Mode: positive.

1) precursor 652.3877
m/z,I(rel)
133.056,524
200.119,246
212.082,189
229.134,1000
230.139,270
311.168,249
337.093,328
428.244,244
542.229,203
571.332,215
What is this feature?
Unassigned. It comes off at 3.8 min.

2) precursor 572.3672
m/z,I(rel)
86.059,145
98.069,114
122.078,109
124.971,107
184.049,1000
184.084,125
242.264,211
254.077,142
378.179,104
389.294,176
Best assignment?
Small ions: 86.059 C4H8NO+. It comes off at 5.5 min.

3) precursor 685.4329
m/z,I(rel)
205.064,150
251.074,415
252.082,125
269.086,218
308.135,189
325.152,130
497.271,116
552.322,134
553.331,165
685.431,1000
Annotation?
Ion formula probably C42H63NaO4P+. This ion alone may not settle the call. It comes off at 6.3 min.

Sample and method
Species: Homo sapiens
Mass spectrometer: maXis
Material: sputum
Method: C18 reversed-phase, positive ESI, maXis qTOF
Dataset: Cross Sectional CF Sputum Samples
